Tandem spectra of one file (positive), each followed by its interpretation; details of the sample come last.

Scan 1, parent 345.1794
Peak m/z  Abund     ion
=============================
186.0895  1000
130.0648  133       C9H8N+
184.0748  130       C12H10NO+ (C7H15NO3 lost)
143.0749  119
91.0564   103
291.1972  96
155.1006  90
156.0830  81
144.0867  80
158.0979  73
105.0709  72        C8H9+
188.0974  61
120.0792  49
183.0976  39
Annotation: Likely formula C19H24N2O4 ([M+H]+, ion C19H25N2O4+). Eluted at 20.5 min.

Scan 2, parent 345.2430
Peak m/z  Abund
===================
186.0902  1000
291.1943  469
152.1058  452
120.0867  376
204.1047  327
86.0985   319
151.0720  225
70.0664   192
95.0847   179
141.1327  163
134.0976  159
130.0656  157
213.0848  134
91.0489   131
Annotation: Small ions: 134.0976 C9H12N+, 130.0656 C9H8N+. Formula: undetermined. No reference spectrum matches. Eluted at 20.6 min.

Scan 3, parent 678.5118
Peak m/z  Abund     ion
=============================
348.2722  1000      C18H38NO5+
295.2240  963
173.1194  937       C12H15N+•
155.1061  667       C9H15O2+
277.2171  589       C18H29O2+
313.2340  360
195.1358  356
213.1528  134       C15H19N+•
213.1413  115
190.1398  90
171.1038  69
660.2276  67
225.1911  59
109.0985  41
Annotation: Ion formula probably C36H72NO10+. This scan alone may not settle the call. Eluted at 20.5 min.

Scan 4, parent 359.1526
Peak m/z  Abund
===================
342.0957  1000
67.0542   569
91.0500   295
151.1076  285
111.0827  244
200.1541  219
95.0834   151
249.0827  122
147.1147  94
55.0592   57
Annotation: Small ions: 151.1076 C5H15N2O3+, 67.0542 C5H7+. Formula: undetermined. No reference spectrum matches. Eluted at 20.6 min.

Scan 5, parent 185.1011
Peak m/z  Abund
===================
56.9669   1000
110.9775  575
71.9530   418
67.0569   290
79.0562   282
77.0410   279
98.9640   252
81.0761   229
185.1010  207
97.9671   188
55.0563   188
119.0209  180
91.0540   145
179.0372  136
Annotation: Formula: undetermined. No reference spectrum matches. Eluted at 20.6 min.

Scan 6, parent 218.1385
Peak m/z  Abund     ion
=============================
200.1294  1000      C10H18NO3+ (H2O lost)
84.0806   237       C5H10N+ (C5H10O4 lost)
156.1035  210
83.0456   94
128.1020  59
114.9846  42
182.1152  35
72.9344   33
152.1074  32
128.1129  29
70.0628   22
Annotation: Ion formula probably C10H20NO4+. This ion alone may not settle the call. Eluted at 20.5 min.

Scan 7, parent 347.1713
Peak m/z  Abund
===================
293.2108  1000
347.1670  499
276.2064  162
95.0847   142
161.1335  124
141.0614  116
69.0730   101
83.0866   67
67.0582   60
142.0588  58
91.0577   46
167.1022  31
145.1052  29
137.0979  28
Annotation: Small ions: 83.0866 C6H11+. Formula: undetermined. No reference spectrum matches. Eluted at 20.5 min.

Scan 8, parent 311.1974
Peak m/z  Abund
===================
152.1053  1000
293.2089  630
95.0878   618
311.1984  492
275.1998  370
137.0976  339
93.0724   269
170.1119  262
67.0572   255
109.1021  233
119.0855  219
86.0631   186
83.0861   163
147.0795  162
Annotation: Ion formula probably C21H27O2+. The call may need more than this one scan. Much of the strong signal is not assigned to this ion. Eluted at 20.5 min.

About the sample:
Source given for the study: vinegar
Mass spectrometer: Agilent 5977B,  TripleTOF5600
Material: commercial vinegar
Data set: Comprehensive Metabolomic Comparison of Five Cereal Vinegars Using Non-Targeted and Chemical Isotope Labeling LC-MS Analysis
Tags: GC-MS, LC-MS
